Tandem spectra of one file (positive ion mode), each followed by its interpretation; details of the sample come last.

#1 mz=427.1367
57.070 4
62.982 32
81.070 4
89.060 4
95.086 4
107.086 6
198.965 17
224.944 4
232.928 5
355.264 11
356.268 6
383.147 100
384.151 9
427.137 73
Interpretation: Mass differences fit CO2 to 383.147. Low-mass fragments fit 107.086 C8H11+. No confident formula. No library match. Observed at 299 s.

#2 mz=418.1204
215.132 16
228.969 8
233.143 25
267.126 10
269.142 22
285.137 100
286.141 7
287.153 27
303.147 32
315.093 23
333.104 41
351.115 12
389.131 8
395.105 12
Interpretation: Reads as metal adduct ion. Observed at 288 s.

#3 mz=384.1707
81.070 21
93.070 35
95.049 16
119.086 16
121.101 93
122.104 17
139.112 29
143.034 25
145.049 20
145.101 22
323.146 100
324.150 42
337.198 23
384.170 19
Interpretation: Ion formula probably C17H28NaO8+. What was isolated is the M+1 isotope of that ion. Observed at 298 s.

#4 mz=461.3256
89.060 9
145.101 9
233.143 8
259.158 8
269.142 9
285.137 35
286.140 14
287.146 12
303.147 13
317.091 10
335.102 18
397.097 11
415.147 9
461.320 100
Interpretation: Ion formula probably C26H46NaO5+. Another ion of the same compound would help confirm this. Some main peaks are unassigned, so the spectrum may be mixed. Observed at 288 s.

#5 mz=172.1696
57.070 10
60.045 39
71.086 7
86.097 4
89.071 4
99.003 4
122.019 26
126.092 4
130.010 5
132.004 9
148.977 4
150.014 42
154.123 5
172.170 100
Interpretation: C10H22NO+; most likely C10H21NO as [M+H]+. No structure assigned. Observed at 291 s.

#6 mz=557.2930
59.049 5 C3H7O+
73.028 7 C3H5O2+
81.070 6 C6H9+
87.044 14 C4H7O2+
89.060 39 C4H9O2+
93.070 5 C7H9+
95.085 7 C7H11+
115.075 8 C6H11O2+
121.101 4 C9H13+
133.086 18
171.138 5 C10H19O2+
177.113 8 C8H17O4+
225.184 4 C14H25O2+
557.292 100 C26H46NaO11+ precursor
Interpretation: Ion formula probably C26H46NaO11+. Another ion of the same compound would help confirm this. Observed at 301 s.

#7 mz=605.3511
89.060 35 C4H9O2+
95.049 45 C6H7O+
105.070 21 C8H9+
117.070 17 C9H9+
129.070 20 C10H9+
133.086 17
141.070 16 C11H9+
143.085 53 C11H11+
169.101 43 C13H13+
185.132 16 C14H17+
209.133 20 C16H17+
227.143 100 C16H19O+
228.146 38
605.350 44 C28H54NaO12+ precursor
Interpretation: Ion formula probably C28H54NaO12+. Another ion of the same compound would help confirm this. Observed at 293 s.

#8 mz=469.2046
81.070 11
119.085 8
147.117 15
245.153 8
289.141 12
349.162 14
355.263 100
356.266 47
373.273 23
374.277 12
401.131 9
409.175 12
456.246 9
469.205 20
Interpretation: Ion formula probably C21H34NaO10+. This scan alone may not settle the call. Some main peaks are unassigned, so the spectrum may be mixed. Observed at 293 s.

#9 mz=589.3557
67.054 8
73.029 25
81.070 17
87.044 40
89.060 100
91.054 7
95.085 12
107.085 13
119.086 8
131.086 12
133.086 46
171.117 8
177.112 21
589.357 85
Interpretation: Low-mass fragments fit 171.117 C13H15+, 131.086 C10H11+, 119.086 C9H11+, 107.085 C8H11+, 95.085 C7H11+, 91.054 C7H7+, 89.060 C4H9O2+, 87.044 C4H7O2+, 81.070 C6H9+, 73.029 C3H5O2+, 67.054 C5H7+. Commonly read as 89.060 (polyethylene glycol unit), though other structures fit. Formula candidates: C30H53O11+ 0.23. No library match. Observed at 299 s.

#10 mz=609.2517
89.060 36 C4H9O2+
95.049 25 C6H7O+
105.070 41 C8H9+
117.070 34 C9H9+
128.062 25 C10H8+•
129.070 37 C10H9+
131.085 26 C10H11+
143.086 100 C11H11+
169.101 46 C13H13+
227.143 66 C16H19O+
429.187 28 C22H30NaO7+
489.209 47
549.230 69 C26H38NaO11+
609.252 98 C28H42NaO13+ precursor
Interpretation: C28H42NaO13+; most likely C28H42O13 as [M+Na]+. No structure assigned. Observed at 294 s.

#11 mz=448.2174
91.054 48 C7H7+
93.070 15 C7H9+
105.070 16 C8H9+
119.086 67 C9H11+
121.101 12 C9H13+
131.085 14 C10H11+
133.101 100
147.080 13 C10H11O+
165.091 19 C10H13O2+
173.132 27 C13H17+
191.143 30 C13H19O+
225.112 20 C12H17O4+
251.164 13 C15H23O3+
285.133 21 C14H21O6+
Interpretation: C20H34NO10+; most likely C20H30O10 as [M+NH4]+. No structure assigned. Observed at 292 s.
Ranked candidates for C20H30O10 [M+NH4]+: CC(=O)OC(C)CC(CC(CC1CC(OC(C)=O)CC(=O)O1)OC(C)=O)OC(C)=O, p=0.29; CC(=O)OCC1C(COC(C)=O)C(COC(C)=O)C(COC(C)=O)C1COC(C)=O, p=0.03; none of these, p=0.68

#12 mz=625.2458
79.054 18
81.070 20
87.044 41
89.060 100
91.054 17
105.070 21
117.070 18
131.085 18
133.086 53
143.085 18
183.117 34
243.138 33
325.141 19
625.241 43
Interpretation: Low-mass fragments fit 143.085 C11H11+, 131.085 C10H11+, 117.070 C9H9+, 105.070 C8H9+, 91.054 C7H7+, 89.060 C4H9O2+, 87.044 C4H7O2+, 81.070 C6H9+, 79.054 C6H7+. Commonly read as 91.054 (benzyl or tropylium), 89.060 (polyethylene glycol unit), though other structures fit. Formula candidates: C28H42NaO14+ 0.23. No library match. Observed at 300 s.

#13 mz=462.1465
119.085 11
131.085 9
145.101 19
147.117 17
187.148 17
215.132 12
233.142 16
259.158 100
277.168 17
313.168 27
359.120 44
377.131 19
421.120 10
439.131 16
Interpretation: Low-mass fragments fit 147.117 C11H15+, 145.101 C11H13+, 131.085 C10H11+, 119.085 C9H11+. No confident formula. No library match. Observed at 299 s.

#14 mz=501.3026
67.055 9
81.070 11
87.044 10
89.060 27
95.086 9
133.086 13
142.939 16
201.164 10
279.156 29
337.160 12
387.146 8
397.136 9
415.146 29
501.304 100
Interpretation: Low-mass fragments fit 95.086 C7H11+, 89.060 C4H9O2+, 87.044 C4H7O2+, 81.070 C6H9+, 67.055 C5H7+. Commonly read as 89.060 (polyethylene glycol unit), though other structures fit. No confident formula. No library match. Observed at 300 s.

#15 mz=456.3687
73.065 38 C4H9O+
81.070 10 C6H9+
95.086 14 C7H11+
129.091 27 C7H13O2+
131.107 12 C7H15O2+
145.101 11 C11H13+
159.117 10 C12H15+
253.195 14
349.289 16
367.300 19 C26H39O+
385.310 100 C26H41O2+
386.314 15
396.208 10
403.321 29 C26H43O3+
Interpretation: [M+NH4]+ of C26H46O5; a weak lead is CC(O)C(O)CCC(C)C1CCC2C3C(O)CC4CC(O)CCC4(C)C3CC(O)C12C or something close to it. Class: Steroids and steroid derivatives. Observed at 287 s.
Ranked candidates for C26H46O5 [M+NH4]+: CC(O)C(O)CCC(C)C1CCC2C3C(O)CC4CC(O)CCC4(C)C3CC(O)C12C, p=0.22; CC(CCC(O)CCO)C1CCC2C3C(O)CC4CC(O)CCC4(C)C3CC(O)C12C, p=0.13; none of these, p=0.65

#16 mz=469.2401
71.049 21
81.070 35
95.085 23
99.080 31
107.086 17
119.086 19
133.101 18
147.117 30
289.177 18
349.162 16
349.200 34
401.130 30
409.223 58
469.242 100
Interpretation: Mass differences fit C6H12O6 to 289.177. Low-mass fragments fit 147.117 C11H15+, 119.086 C9H11+, 107.086 C8H11+, 95.085 C7H11+, 81.070 C6H9+, 71.049 C4H7O+. Formula candidates: C22H38NaO9+ 0.16; C24H37O9+ 0.09. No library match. Observed at 296 s.

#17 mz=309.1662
81.070 6 C6H9+
83.011 5 C2H4NaO2+
95.085 6 C7H11+
107.086 5 C8H11+
109.101 8 C8H13+
123.117 4 C9H15+
125.096 7 C8H13O+
149.132 5 C11H17+
167.143 67 C11H19O+
189.125 8 C11H18NaO+
249.146 65 C13H22NaO3+
250.149 4
286.932 12
309.166 100 C15H26NaO5+ precursor
Interpretation: Ion formula probably C15H26NaO5+. This scan alone may not settle the call. Observed at 297 s.

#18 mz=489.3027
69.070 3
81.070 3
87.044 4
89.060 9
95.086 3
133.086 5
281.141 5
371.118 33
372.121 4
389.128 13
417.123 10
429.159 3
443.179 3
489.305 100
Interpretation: Low-mass fragments fit 95.086 C7H11+, 89.060 C4H9O2+, 87.044 C4H7O2+, 81.070 C6H9+, 69.070 C5H9+. Commonly read as 89.060 (polyethylene glycol unit), though other structures fit. No confident formula. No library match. Observed at 297 s.

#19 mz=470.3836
81.070 12 C6H9+
95.085 10 C7H11+
109.101 17 C8H13+
145.101 14 C11H13+
147.117 16 C11H15+
159.117 11 C12H15+
253.195 12 C19H25+
255.210 9 C19H27+
363.304 15
381.315 100 C27H41O+
382.319 14
399.326 55 C27H43O2+
401.130 19
417.336 28 C27H45O3+
Interpretation: C27H52NO5+; most likely C27H48O5 as [M+NH4]+. No structure assigned. Class: Steroids and steroid derivatives. Observed at 301 s.
Ranked candidates for C27H48O5 [M+NH4]+: 5beta-Bufol, CC(CCCC(C)(O)CO)C1CCC2C3C(O)CC4CC(O)CCC4(C)C3CC(O)C12C, p=0.26; 5b-Cholestane-3a,7a,12a,24,25-pentol, CC(CCC(O)C(C)(C)O)C1CCC2C3C(O)CC4CC(O)CCC4(C)C3CC(O)C12C, p=0.07; 5b-Cholestane-3a,7a,12a,23R,25-pentol, CC(CC(O)CC(C)(C)O)C1CCC2C3C(O)CC4CC(O)CCC4(C)C3CC(O)C12C, p=0.04; none of these, p=0.63

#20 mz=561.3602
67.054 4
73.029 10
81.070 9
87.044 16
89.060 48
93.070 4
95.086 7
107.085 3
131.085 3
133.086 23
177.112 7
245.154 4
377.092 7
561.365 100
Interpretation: Low-mass fragments fit 131.085 C10H11+, 107.085 C8H11+, 95.086 C7H11+, 93.070 C7H9+, 89.060 C4H9O2+, 87.044 C4H7O2+, 81.070 C6H9+, 73.029 C3H5O2+, 67.054 C5H7+. Commonly read as 89.060 (polyethylene glycol unit), though other structures fit. Formula candidates: C29H53O10+ 0.11. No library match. Observed at 298 s.

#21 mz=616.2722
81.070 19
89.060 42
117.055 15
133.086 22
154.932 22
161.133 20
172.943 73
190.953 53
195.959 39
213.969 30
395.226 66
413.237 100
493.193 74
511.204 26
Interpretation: Low-mass fragments fit 161.133 C12H17+, 117.055 C5H9O3+, 89.060 C4H9O2+, 81.070 C6H9+. Commonly read as 89.060 (polyethylene glycol unit), though other structures fit. No confident formula. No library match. Observed at 295 s.

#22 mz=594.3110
79.054 20 C6H7+
81.070 19 C6H9+
83.049 100 C5H7O+
89.060 54 C4H9O2+
93.070 23 C7H9+
95.086 22 C7H11+
119.085 19 C9H11+
121.101 19 C9H13+
133.086 28
157.102 18 C12H13+
199.148 30 C15H19+
213.969 25
217.159 58 C15H21O+
277.180 20 C17H25O3+
Interpretation: C27H48NO13+; most likely C27H44O13 as [M+NH4]+. No structure assigned. Observed at 293 s.

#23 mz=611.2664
89.060 43 C4H9O2+
91.054 30 C7H7+
129.070 33 C10H9+
131.086 30 C10H11+
143.086 32 C11H11+
155.086 26 C12H11+
169.101 34 C13H13+
171.117 100 C13H15+
229.159 34 C16H21O+
241.180 27 C14H25O3+
431.202 29 C22H32NaO7+
491.224 36 C24H36NaO9+
551.246 54 C26H40NaO11+
611.266 74 C28H44NaO13+ precursor
Interpretation: Ion formula probably C28H44NaO13+. Observed at 300 s.

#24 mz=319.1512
79.054 16 C6H7+
81.070 16 C6H9+
93.070 33 C7H9+
121.101 43 C9H13+
123.117 19 C9H15+
147.117 25 C11H15+
165.091 100 C10H13O2+
165.127 22 C11H17O+
177.127 20 C12H17O+
203.107 24 C13H15O2+
259.130 42 C14H20NaO3+
283.169 23
301.180 25
319.152 55 C16H24NaO5+ precursor
Interpretation: C16H24NaO5+; most likely C16H24O5 as [M+Na]+. No structure assigned. Observed at 292 s.

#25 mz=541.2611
81.070 10 C6H9+
85.065 24 C5H9O+
89.060 21 C4H9O2+
93.070 11 C7H9+
95.085 14 C7H11+
133.086 10
142.939 18
145.101 12 C11H13+
159.117 14 C12H15+
241.180 100 C14H25O3+
242.183 22
421.220 11 C23H33O7+
481.242 21 C25H37O9+
541.261 32 C27H41O11+ precursor
Interpretation: Ion formula probably C27H41O11+. This scan alone may not settle the call. Observed at 296 s.

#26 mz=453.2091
91.054 26 C7H7+
93.070 12 C7H9+
105.070 21 C8H9+
119.086 28 C9H11+
131.086 14 C10H11+
133.101 100
145.101 13 C11H13+
147.117 11 C11H15+
173.132 24 C13H17+
191.143 21 C13H19O+
241.179 14 C14H25O3+
273.146 17 C15H22NaO3+
333.160 48
393.178 74
Interpretation: C21H34NaO9+; most likely C21H34O9 as [M+Na]+. No structure assigned. This scan alone may not settle the call. Observed at 294 s.

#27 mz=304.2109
81.070 12 C6H9+
85.065 7 C5H9O+
93.070 11 C7H9+
95.086 7 C7H11+
107.085 15 C8H11+
109.101 20 C8H13+
121.101 9 C9H13+
123.117 9 C9H15+
125.096 11 C8H13O+
149.132 46 C11H17+
167.143 100 C11H19O+
168.146 7
185.154 6 C11H21O2+
227.164 18 C13H23O3+
Interpretation: C15H30NO5+; most likely C15H26O5 as [M+NH4]+. No structure assigned. Observed at 294 s.

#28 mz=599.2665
81.070 28 C6H9+
83.049 84 C5H7O+
89.060 66 C4H9O2+
91.054 28 C7H7+
93.070 35 C7H9+
95.086 31 C7H11+
131.085 38 C10H11+
133.086 33
143.086 35 C11H11+
145.101 37 C11H13+
157.101 42 C12H13+
217.159 80 C15H21O+
539.246 60 C25H40NaO11+
599.266 100 C27H44NaO13+ precursor
Interpretation: C27H44NaO13+; most likely C27H44O13 as [M+Na]+. No structure assigned. Another ion of the same compound would help confirm this. Observed at 291 s.

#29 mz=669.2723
67.055 23 C5H7+
79.054 19 C6H7+
89.060 40 C4H9O2+
91.054 21 C7H7+
95.049 50 C6H7O+
105.070 21 C8H9+
131.086 18 C10H11+
133.086 20
141.070 39 C11H9+
143.085 32 C11H11+
169.101 100 C13H13+
227.143 61 C16H19O+
609.251 26 C28H42NaO13+
669.272 43 C30H46NaO15+ precursor
Interpretation: Ion formula probably C30H46NaO15+. Another ion of the same compound would help confirm this. Observed at 296 s.

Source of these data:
Organism: Homo sapiens
Instrument: Q Exactive
Study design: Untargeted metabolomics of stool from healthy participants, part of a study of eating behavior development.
Method: C18 RP-UHPLC, Q Exactive, positive mode
Extract: ethanol-water (9:1)
Material: stool
Clinical group: healthy
Dataset: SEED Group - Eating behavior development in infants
